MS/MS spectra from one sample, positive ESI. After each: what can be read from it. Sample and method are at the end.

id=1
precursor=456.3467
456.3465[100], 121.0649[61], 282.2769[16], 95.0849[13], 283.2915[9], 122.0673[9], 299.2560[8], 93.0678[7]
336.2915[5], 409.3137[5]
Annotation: Tentative composition C29H46NO3+. Estimated probability 0.61. tR 4.4 min.
Peaks: 456.3465: precursor | 336.2915: C21H38NO2+ | 299.2560: C18H35O3+ | 282.2769: C18H36NO+ | 121.0649: C8H9O+ | 95.0849: C7H11+

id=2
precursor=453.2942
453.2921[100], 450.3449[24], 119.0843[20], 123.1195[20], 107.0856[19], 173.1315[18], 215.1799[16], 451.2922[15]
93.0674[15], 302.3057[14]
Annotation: Tentative composition C22H42N2NaO6+. This ion alone may not settle the call. Estimated probability 0.61. tR 4.8 min.
Peaks: 453.2921: precursor | 302.3057: C18H40NO2+ | 215.1799: C16H23+ | 173.1315: C13H17+ | 119.0843: C9H11+ | 107.0856: C8H11+

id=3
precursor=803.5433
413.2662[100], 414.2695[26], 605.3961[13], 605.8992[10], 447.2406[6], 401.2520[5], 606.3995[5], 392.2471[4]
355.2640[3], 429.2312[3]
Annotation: Tentative composition C48H76NaO8+. A better scan would help confirm this. Estimated probability 0.86. tR 3.9 min.

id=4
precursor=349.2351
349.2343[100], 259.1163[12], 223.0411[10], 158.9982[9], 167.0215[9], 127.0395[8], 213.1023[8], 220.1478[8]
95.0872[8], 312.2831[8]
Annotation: Tentative composition C21H33O4+. A better scan would help confirm this. tR 4.7 min.

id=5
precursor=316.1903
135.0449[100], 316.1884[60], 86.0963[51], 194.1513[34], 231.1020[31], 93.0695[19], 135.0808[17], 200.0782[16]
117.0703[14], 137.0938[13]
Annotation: Likely formula C19H25NO3 ([M+H]+, ion C19H26NO3+). Estimated probability 0.83. tR 4.4 min.
Peaks: 316.1884: precursor | 231.1020: C14H15O3+ loss of C5H11N | 135.0808: C9H11O+ | 135.0449: C8H7O2+ | 117.0703: C9H9+ | 93.0695: C7H9+ | 86.0963: C5H12N+
Candidates for C19H25NO3 [M+H]+, with the chance of each: piperettine, O=C(CCCCC=Cc1ccc2c(c1)OCO2)N1CCCCC1, p=43% | not listed, p=57%

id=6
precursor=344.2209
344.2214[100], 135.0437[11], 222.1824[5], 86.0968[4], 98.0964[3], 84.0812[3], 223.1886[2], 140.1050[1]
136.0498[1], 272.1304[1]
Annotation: Tentatively Piperolein B, O=C(CCCCCCC=Cc1ccc2c(c1)OCO2)N1CCCCC1 (C21H29NO3, [M+H]+). Class: Benzodioxoles. Estimated probability 0.69. tR 5.1 min.
Peaks: 344.2214: precursor | 135.0437: C8H7O2+ | 98.0964: C6H12N+ | 86.0968: C5H12N+ | 84.0812: C5H10N+
Candidates for C21H29NO3 [M+H]+, with the chance of each: Piperolein B, O=C(CCCCCCC=Cc1ccc2c(c1)OCO2)N1CCCCC1, p=69% | O=C(CCCCCCCC=Cc1ccc2c(c1)OCO2)N1CCCC1, p=4% | not listed, p=27%

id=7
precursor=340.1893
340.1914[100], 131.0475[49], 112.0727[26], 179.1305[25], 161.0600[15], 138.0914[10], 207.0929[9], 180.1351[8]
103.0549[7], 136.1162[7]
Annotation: Tentative composition C21H26NO3+. A better scan would help confirm this. tR 4.7 min.

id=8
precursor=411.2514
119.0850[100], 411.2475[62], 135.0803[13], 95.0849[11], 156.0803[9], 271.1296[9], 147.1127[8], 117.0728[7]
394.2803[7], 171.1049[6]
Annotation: Likely formula C24H36O4 ([M+Na]+, ion C24H36NaO4+). Class: Steroids and steroid derivatives. This ion alone may not settle the call. Estimated probability 0.78. tR 4.0 min.
Peaks: 411.2475: precursor | 271.1296: C15H20NaO3+ | 135.0803: C9H11O+ | 119.0850: C9H11+ | 95.0849: C7H11+

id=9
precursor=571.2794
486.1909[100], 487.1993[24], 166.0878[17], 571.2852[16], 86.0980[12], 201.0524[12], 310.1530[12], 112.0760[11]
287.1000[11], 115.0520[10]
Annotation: Tentatively O=C(C1C=CC(c2ccc3c(c2)OCO3)C(C=Cc2ccc3c(c2)OCO3)C1C(=O)N1CCCCC1)N1CCCCC1 or a related isomer (C34H38N2O6, [M+H]+). Class: Benzodioxoles. A better scan would help confirm this. Estimated probability 0.50. tR 4.9 min.
Peaks: 571.2852: precursor | 487.1993: C32H27N2O3+ loss of C2H12O3 | 486.1909: C29H28NO6+ loss of C5H11N | 310.1530: C15H22N2O5+• | 112.0760: C6H10NO+
Candidates for C34H38N2O6 [M+H]+, with the chance of each: O=C(C1C=CC(c2ccc3c(c2)OCO3)C(C=Cc2ccc3c(c2)OCO3)C1C(=O)N1CCCCC1)N1CCCCC1, p=26% | O=C(C1C=CC(c2ccc3c(c2)OCO3)C(C(=O)N2CCCCC2)C1C=Cc1ccc2c(c1)OCO2)N1CCCCC1, p=12% | Pipercyclobutanamide A(rel), O=C(C=CC1C(C=Cc2ccc3c(c2)OCO3)C(C(=O)N2CCCCC2)C1c1ccc2c(c1)OCO2)N1CCCCC1, p=5% | O=C(C=CC1C(c2ccc3c(c2)OCO3)C=CC(C(=O)N2CCCCC2)C1c1ccc2c(c1)OCO2)N1CCCCC1, p=4% | O=C(C1C(C=Cc2ccc3c(c2)OCO3)C(C=Cc2ccc3c(c2)OCO3)C1C(=O)N1CCCCC1)N1CCCCC1, p=3% | not listed, p=50%

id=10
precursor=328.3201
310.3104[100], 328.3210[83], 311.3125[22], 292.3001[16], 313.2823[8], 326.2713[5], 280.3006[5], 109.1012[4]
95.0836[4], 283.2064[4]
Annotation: Likely formula C20H41NO2 ([M+H]+, ion C20H42NO2+). Estimated probability 0.83. tR 4.7 min.
Peaks: 328.3210: precursor | 310.3104: C20H40NO+ loss of H2O | 292.3001: C20H38N+ loss of 2 H2O | 280.3006: C19H38N+ loss of CH4O2 | 109.1012: C8H13+

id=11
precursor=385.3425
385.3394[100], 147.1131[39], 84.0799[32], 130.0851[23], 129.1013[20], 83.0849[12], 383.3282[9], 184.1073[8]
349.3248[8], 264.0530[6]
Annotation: Tentatively Lys-C16:0, CCCCCCCCCCCCCCCC(=O)NC(CCCCN)C(=O)O or a related isomer (C22H44N2O3, [M+H]+). Class: Carboxylic acids and derivatives. Estimated probability 0.58. tR 4.5 min.
Peaks: 385.3394: precursor | 147.1131: C6H15N2O2+ | 130.0851: C6H12NO2+ | 129.1013: C6H13N2O+ | 84.0799: C5H10N+ | 83.0849: C6H11+
Candidates for C22H44N2O3 [M+H]+, with the chance of each: 2-amino-6-(hexadecanoylamino)hexanoic acid, CCCCCCCCCCCCCCCC(=O)NCCCCC(N)C(=O)O, p=22% | Lys-C16:0, CCCCCCCCCCCCCCCC(=O)NC(CCCCN)C(=O)O, p=11% | not listed, p=67%

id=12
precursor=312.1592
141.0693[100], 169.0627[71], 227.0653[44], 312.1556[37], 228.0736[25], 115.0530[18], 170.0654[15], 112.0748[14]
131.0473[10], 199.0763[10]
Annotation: Ion formula C19H22NO3+; adduct and structure open. A better scan would help confirm this. tR 4.3 min.

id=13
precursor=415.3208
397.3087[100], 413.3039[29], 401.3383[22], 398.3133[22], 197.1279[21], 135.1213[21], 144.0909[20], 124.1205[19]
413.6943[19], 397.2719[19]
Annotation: Ion formula C27H43O3+; adduct and structure open. Much of the strong signal is not assigned to this ion. tR 4.3 min.

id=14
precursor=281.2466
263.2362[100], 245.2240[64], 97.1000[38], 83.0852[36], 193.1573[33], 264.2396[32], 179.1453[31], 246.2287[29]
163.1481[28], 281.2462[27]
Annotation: Ion formula C18H33O2+; adduct and structure open. tR 5.0 min.

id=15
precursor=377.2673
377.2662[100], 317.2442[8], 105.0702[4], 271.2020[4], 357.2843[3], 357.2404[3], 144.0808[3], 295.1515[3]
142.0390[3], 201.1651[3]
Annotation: Tentative composition C23H37O4+. tR 4.3 min.

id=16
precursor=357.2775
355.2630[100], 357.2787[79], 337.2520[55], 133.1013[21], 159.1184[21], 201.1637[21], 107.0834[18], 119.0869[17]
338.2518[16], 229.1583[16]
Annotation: Ion formula C24H37O2+; adduct and structure open. Possibly formed in the source. tR 4.2 min.

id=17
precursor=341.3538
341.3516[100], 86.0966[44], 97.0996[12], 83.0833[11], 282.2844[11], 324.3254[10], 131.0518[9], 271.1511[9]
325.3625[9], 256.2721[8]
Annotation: Tentative composition C21H45N2O+. A better scan would help confirm this. tR 4.8 min.

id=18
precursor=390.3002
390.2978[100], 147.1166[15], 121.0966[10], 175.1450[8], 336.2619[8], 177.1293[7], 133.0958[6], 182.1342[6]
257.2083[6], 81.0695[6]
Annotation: Ion formula C24H40NO3+; adduct and structure open. tR 4.9 min.

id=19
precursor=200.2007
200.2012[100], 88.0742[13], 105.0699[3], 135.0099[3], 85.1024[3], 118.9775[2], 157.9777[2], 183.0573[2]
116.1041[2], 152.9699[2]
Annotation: Ion formula C12H26NO+; adduct and structure open. A better scan would help confirm this. tR 4.4 min.

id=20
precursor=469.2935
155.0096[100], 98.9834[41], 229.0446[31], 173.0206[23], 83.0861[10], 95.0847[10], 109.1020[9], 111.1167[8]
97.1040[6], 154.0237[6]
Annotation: Tentatively the lipid LPG O-16:1 (C22H45O8P, [M+H]+). Estimated probability 0.58. tR 5.1 min.
Peaks: 173.0206: C3H10O6P+ | 155.0096: C3H8O5P+ | 111.1167: C8H15+ | 109.1020: C8H13+ | 98.9834: H4O4P+ | 95.0847: C7H11+ | 83.0861: C6H11+

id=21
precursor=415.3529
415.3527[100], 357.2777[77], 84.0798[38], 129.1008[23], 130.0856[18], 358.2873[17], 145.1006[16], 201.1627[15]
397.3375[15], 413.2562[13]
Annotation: Ion formula C23H47N2O4+; adduct and structure open. A better scan would help confirm this. tR 4.2 min.

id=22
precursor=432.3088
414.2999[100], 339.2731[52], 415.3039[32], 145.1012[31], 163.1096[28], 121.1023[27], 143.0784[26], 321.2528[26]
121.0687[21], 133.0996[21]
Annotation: Ion formula C26H42NO4+; adduct and structure open. A better scan would help confirm this. Much of the strong signal is not assigned to this ion. tR 4.1 min.

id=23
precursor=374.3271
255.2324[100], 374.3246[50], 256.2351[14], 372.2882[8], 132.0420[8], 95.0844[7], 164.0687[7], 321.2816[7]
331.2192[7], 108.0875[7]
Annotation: Tentative composition C21H44NO4+. A better scan would help confirm this. Estimated probability 0.88. tR 4.5 min.
Peaks: 374.3246: precursor | 255.2324: C16H31O2+ | 95.0844: C7H11+

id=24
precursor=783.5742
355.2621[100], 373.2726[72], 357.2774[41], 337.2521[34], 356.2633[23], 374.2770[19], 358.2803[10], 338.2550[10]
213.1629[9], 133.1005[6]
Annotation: Tentative composition C48H79O8+. Estimated probability 0.74. tR 4.2 min.
Peaks: 373.2726: C24H37O3+ | 357.2774: C24H37O2+ | 355.2621: C24H35O2+ | 337.2521: C24H33O+ | 213.1629: C16H21+ | 133.1005: C10H13+

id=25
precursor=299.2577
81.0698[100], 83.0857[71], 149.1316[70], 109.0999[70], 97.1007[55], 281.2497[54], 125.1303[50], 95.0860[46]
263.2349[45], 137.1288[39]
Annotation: Ion formula C18H35O3+; adduct and structure open. tR 4.9 min.

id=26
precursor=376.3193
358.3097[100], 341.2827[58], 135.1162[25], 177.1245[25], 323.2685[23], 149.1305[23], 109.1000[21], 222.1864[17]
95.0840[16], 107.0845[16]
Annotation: Tentatively CC(CCC(N)=O)C1CCC2C3CCC4CC(O)CCC4(C)C3CCC12C or a related isomer (C24H41NO2, [M+H]+). Class: Steroids and steroid derivatives. Estimated probability 0.52. tR 4.5 min.
Peaks: 358.3097: C24H40NO+ loss of H2O | 341.2827: C24H37O+ loss of H2O + NH3 | 222.1864: C14H24NO+ | 135.1162: C10H15+ | 109.1000: C8H13+ | 107.0845: C8H11+
Candidates for C24H41NO2 [M+H]+, with the chance of each: CC(CCC(N)=O)C1CCC2C3CCC4CC(O)CCC4(C)C3CCC12C, p=36% | CC(CCC(N)=O)C1CCC2C3C(O)CC4CCCCC4(C)C3CCC12C, p=13% | not listed, p=51%

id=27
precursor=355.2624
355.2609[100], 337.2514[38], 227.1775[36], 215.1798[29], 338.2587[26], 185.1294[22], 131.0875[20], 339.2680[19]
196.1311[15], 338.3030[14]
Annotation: Tentative composition C24H35O2+. Possibly formed in the source. tR 4.2 min.

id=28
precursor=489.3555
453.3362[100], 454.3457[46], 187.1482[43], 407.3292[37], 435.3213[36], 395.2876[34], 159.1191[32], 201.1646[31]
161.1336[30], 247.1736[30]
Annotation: Ion formula C30H49O5+; adduct and structure open. tR 4.3 min.

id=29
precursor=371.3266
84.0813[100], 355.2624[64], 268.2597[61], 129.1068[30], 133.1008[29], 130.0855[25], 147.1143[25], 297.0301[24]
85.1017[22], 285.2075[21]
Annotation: By mass alone: 133.1008 C10H13+, 85.1017 C6H13+, 84.0813 C5H10N+. Often a marker: 84.0813 (lysine or pipecolate immonium); isomers are possible. tR 4.1 min.

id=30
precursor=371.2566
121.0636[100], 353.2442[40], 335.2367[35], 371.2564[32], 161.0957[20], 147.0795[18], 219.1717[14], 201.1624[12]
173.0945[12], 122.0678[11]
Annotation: Tentatively 3-Oxochola-1,4-dien-24-oic Acid, CC(CCC(=O)O)C1CCC2C3CCC4=CC(=O)C=CC4(C)C3CCC12C (C24H34O3, [M+H]+). Class: Steroids and steroid derivatives. Estimated probability 0.63. tR 4.5 min.
Peaks: 371.2564: precursor | 335.2367: C24H31O+ loss of 2 H2O | 201.1624: C15H21+ | 173.0945: C12H13O+ | 161.0957: C11H13O+ | 147.0795: C10H11O+ | 121.0636: C8H9O+
Candidates for C24H34O3 [M+H]+, with the chance of each: 3-Oxochola-1,4-dien-24-oic Acid, CC(CCC(=O)O)C1CCC2C3CCC4=CC(=O)C=CC4(C)C3CCC12C, p=63% | not listed, p=37%

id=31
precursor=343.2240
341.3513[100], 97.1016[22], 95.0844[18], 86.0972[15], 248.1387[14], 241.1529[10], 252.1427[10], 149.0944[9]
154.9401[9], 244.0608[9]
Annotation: By mass alone: 97.1016 C7H13+, 86.0972 C5H12N+. tR 4.8 min.

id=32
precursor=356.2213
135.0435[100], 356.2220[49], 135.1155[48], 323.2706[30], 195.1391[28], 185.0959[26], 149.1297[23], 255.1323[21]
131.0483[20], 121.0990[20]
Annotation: Ion formula C22H30NO3+; adduct and structure open. tR 5.2 min.

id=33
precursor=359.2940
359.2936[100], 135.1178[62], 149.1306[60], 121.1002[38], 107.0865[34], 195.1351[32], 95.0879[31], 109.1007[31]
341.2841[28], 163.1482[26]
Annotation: Ion formula C24H39O2+; adduct and structure open. tR 5.0 min.

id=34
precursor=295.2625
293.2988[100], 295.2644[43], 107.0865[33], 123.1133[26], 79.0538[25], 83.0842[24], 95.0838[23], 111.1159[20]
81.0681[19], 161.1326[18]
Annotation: Ion formula C19H35O2+; adduct and structure open. Much of the strong signal is not assigned to this ion. tR 5.1 min.

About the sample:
Species: Homo sapiens
Mass spectrometer: maXis
Sample: method: reverse phase C18, ESI positive, maXis II; material: feces; clinical group: healthy; extract: methanol-water (1:1)
Dataset: twin study
Keywords: fecal, NAFLD, twins
MassIVE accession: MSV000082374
